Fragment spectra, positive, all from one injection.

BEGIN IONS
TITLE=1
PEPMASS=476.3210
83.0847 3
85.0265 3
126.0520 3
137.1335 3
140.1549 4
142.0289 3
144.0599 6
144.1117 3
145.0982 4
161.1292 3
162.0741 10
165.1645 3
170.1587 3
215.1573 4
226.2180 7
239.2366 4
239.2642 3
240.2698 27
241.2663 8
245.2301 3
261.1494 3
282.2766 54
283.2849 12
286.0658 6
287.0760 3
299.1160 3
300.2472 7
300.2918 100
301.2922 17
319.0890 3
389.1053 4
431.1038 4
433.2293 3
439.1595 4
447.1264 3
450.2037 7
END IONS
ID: Best ion formula, uncertain: C24H46NO8+. This scan alone may not settle the call. Retention 6.4 min.

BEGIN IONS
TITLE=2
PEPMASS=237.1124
83.0477 3
97.0670 3
107.0860 3
109.9480 2
119.0853 4
123.0469 2
127.0440 3
135.0440 3
148.0759 3
150.1262 3
153.0539 4
160.1185 3
163.0754 9 C10H11O2+ loss of C3H6O2
166.0626 3
177.0913 3
178.0952 3
178.1229 13
191.9365 2
195.0126 2
195.0375 4
195.1021 100 C11H15O3+ loss of C2H2O
195.1379 3
196.1070 21
203.1819 3
210.0611 2
218.0874 3
219.1427 3
221.1079 3
221.1559 4
226.9906 3
237.1133 5 precursor
END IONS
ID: Best ion formula, uncertain: C13H17O4+. This scan alone may not settle the call. (p = 0.73). Retention 6.3 min.

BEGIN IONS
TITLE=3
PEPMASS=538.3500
104.1075 94 C5H14NO+
105.1133 7
124.9985 9
135.1005 6
159.1129 5
161.1369 5
165.0221 6
166.0589 7
177.1301 11
184.0739 96 C5H15NO4P+
226.0656 6
233.0859 7
261.2475 7
287.0593 7
291.1147 6 C16H20O3P+
298.1332 8
335.2595 6
340.2279 6
353.0621 8
356.1437 6
404.0695 6
407.1211 6
410.0945 7
438.3073 11
483.1030 7
507.4938 7
511.1292 7
518.3206 51
519.3340 10
520.3353 28
520.3857 5
523.5870 6
535.3220 7
535.3574 6
536.3411 9
538.3510 100 precursor
END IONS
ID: Likely the lipid LPC 18:1;O (C26H52NO8P, [M+H]+). (p = 0.74). Retention 6.2 min.

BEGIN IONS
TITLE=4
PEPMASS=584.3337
86.0972 5 C5H12N+
104.1064 45 C5H14NO+
124.9994 14 C2H6O4P+
161.0601 2
184.0744 100 C5H15NO4P+
185.0828 3
190.9185 2
199.0849 3
201.0713 2
209.1180 3
210.1211 3
220.1104 3
227.0914 4
227.1181 4
240.1086 4
258.1117 5 C8H21NO6P+
269.1186 3
277.1014 3
286.1317 5
288.1392 3
313.1034 24
314.0950 4 C17H17NO3P+
317.1387 4
324.1279 3
371.1615 3
387.2900 3
392.3185 3
452.2373 3
463.5190 3
503.1483 3
548.3044 4
566.3250 66 C30H49NO7P+ loss of H2O
567.3336 23 C30H50NO7P+•
568.2546 5
568.3395 8
584.3395 7 precursor
END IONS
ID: C30H51NO8P+; most likely C30H50NO8P as [M+H]+. No structure assigned. Likely class: Glycerophospholipids. (p = 0.90). Retention 6.4 min.

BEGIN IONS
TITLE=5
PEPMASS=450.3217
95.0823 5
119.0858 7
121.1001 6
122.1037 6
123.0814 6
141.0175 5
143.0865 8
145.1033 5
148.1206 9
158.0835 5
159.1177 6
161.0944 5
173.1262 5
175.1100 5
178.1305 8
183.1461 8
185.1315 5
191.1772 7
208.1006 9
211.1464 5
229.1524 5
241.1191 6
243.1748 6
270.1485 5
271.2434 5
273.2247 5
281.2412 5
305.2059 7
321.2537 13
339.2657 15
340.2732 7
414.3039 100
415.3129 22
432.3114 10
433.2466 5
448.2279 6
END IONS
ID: Composition C26H44NO5+; not identified further. Retention 6.4 min.

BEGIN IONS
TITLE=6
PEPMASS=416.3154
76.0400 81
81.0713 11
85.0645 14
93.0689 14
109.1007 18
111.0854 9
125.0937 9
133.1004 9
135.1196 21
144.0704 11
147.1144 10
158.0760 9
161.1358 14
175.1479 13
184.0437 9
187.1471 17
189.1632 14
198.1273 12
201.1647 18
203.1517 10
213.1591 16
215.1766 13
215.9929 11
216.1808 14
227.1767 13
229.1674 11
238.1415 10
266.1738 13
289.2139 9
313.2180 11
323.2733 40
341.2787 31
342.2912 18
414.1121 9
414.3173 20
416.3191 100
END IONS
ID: Composition C26H42NO3+; not identified further. Retention 6.2 min.

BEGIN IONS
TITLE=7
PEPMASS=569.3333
81.0690 10
82.0746 5
85.0287 5 C4H5O2+
121.1002 5
129.0712 5
135.1164 5 C10H15+
141.0214 6
142.9364 6
147.9586 5
151.1125 9 C10H15O+
161.1322 6 C12H17+
174.1353 6
189.1604 8
199.1504 6
201.1614 10
202.8428 6
225.1630 8
247.1707 11 C16H23O2+
255.2089 5
268.0077 7
272.9858 6
275.2113 6
276.0310 5
277.1440 5 C16H21O4+
329.1312 6
339.2706 8
355.2686 8
357.2799 100 C24H37O2+
358.2839 23
359.2872 5
375.3058 6 C28H39+
390.3110 10
513.8005 6
515.2933 8
533.3125 9 C30H45O8+ loss of 2 H2O
553.3189 6
END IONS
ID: Tentatively CC(CCC(=O)O)C1CCC2C3C(O)CC4CC(OC5OC(C(=O)O)C(O)C(O)C5O)CCC4(C)C3CCC12C or a related isomer (C30H48O10, [M+H]+). Likely class: Steroids and steroid derivatives. (p = 0.69). Retention 6.1 min.

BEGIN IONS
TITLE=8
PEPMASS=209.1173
76.0522 1
107.0876 1
109.0652 1 C7H9O+
109.1047 1
111.0786 1
121.0287 2 C7H5O2+ loss of C5H12O
127.0411 1
135.0447 12 C8H7O2+ loss of C4H10O
136.0472 2
137.0548 1
138.9361 1
139.0390 13 C7H7O3+ loss of C5H10
140.0435 2
149.0613 1
150.0643 1
153.0561 16
154.0595 1
161.1354 1
163.1147 1
164.1301 1
173.0973 1
191.1129 1
209.1183 100 precursor
END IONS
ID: Composition C12H17O3+; not identified further. This scan alone may not settle the call. (p = 0.98). Retention 6.4 min.

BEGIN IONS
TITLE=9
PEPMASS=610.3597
76.0410 6
81.0684 3
84.0816 2
135.1178 3
141.0187 2
147.1177 5 C11H15+
148.1225 2
159.1163 8 C12H15+
161.1353 3
167.0843 3
177.1312 3
199.1443 2
200.1282 2
201.1651 4 C15H21+
213.1640 5 C16H21+
217.1984 2
219.1731 3
227.1772 2
241.1993 3
252.1585 4
253.1740 2
267.1791 2
267.2184 2
323.2720 5
335.2299 2
341.2877 13
342.2892 2
413.2281 2
416.3153 100 C26H42NO3+
417.3206 27
418.3227 3
420.1032 3
434.3315 16
435.3382 4
549.2394 2
592.3536 2
END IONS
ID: C32H52NO10+; most likely C32H51NO10 as [M+H]+. No structure assigned. This scan alone may not settle the call. (p = 0.71). Retention 6.1 min.
Structure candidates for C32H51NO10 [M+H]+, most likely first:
  CC(CCC(=O)NCC(=O)O)C1CCC2C3CCC4CC(OC5OC(C(=O)O)C(O)C(O)C5O)CCC4(C)C3CCC12C (0.18)
  other (0.82)

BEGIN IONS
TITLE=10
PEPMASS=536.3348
79.0560 1
86.0954 4
97.0717 1
98.1354 2
104.1067 33 C5H14NO+
105.1100 4
109.0699 1
125.0008 9 C2H6O4P+
135.1189 1
138.9344 1
166.0611 3
167.1103 2
184.0733 100 C5H15NO4P+
185.0780 7
186.9280 2
187.1431 1
197.0280 1
240.0973 1
327.3918 1
335.2651 2
358.2837 1
413.1039 2
414.0753 1
465.1552 1
477.0466 1
500.3069 3
502.3369 1
514.0916 1
517.3242 2
518.3255 96 C26H49NO7P+ loss of H2O
519.2667 2
519.3307 36
519.3992 1
519.4490 2
520.3316 6
536.3380 4 precursor
END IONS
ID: C26H51NO8P+; most likely C26H50NO8P as [M+H]+. No structure assigned. Likely class: Glycerophospholipids. (p = 0.81). Retention 6.2 min.

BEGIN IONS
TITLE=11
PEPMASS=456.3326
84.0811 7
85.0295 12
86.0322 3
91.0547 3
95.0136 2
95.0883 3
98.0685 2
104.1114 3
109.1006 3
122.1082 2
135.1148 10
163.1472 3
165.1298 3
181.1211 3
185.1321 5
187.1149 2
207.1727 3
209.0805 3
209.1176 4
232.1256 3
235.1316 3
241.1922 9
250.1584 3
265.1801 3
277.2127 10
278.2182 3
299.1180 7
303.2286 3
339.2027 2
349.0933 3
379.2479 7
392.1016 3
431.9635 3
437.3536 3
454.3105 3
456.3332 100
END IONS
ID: Best ion formula, uncertain: C25H46NO6+. This scan alone may not settle the call. Retention 6.4 min.

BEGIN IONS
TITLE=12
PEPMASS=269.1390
135.0435 3
139.0393 6 C7H7O3+
153.0540 12 C8H9O3+
154.0587 1
209.1177 100 C12H17O3+ loss of C2H4O2
210.1206 14
223.1371 1
251.1295 32
252.1298 4
269.1393 1 precursor
END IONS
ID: C14H21O5+; most likely C14H20O5 as [M+H]+. No structure assigned. This scan alone may not settle the call. (p = 0.93). Retention 6.4 min.

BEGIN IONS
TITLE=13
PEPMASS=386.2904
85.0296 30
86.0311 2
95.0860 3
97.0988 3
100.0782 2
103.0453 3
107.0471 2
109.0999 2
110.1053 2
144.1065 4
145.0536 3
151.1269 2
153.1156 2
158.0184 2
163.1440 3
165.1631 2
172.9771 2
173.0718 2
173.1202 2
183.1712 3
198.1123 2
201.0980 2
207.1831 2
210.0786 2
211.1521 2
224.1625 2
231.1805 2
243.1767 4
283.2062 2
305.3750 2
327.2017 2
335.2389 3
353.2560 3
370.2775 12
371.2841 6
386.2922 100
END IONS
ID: Best ion formula, uncertain: C21H40NO5+. Retention 6.1 min.

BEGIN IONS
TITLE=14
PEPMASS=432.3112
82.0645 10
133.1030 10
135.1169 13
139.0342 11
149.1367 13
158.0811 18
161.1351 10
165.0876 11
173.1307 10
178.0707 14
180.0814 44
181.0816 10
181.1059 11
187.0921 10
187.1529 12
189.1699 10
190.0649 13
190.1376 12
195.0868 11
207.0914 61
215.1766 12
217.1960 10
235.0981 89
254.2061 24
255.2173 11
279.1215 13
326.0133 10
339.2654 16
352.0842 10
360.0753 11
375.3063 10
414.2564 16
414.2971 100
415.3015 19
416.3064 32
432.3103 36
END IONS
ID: Composition C26H42NO4+; not identified further. Retention 6.2 min.

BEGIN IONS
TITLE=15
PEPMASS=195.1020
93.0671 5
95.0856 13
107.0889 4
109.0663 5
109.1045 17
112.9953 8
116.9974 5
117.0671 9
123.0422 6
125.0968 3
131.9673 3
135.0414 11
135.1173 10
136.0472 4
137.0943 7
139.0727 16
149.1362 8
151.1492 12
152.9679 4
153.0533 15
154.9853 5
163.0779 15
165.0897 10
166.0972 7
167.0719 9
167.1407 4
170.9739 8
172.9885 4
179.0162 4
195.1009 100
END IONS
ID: Best ion formula, uncertain: C11H15O3+. Retention 6.3 min.

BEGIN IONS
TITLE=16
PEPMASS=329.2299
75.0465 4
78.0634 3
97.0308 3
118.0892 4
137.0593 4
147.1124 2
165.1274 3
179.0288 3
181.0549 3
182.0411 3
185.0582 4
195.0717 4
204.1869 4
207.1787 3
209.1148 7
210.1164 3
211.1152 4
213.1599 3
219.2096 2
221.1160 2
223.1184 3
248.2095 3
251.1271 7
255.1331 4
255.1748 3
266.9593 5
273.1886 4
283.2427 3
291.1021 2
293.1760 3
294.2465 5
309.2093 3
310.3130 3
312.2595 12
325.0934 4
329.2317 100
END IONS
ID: Best ion formula, uncertain: C16H34NaO5+. This ion alone may not settle the call. Retention 6.4 min.

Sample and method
Species: Homo sapiens
Acquired on: maXis 4G
Preparation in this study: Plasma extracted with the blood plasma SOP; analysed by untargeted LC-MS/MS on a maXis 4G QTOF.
Run details: clinical group: healthy; material: blood plasma
Title: Nobel twin study blood plasma
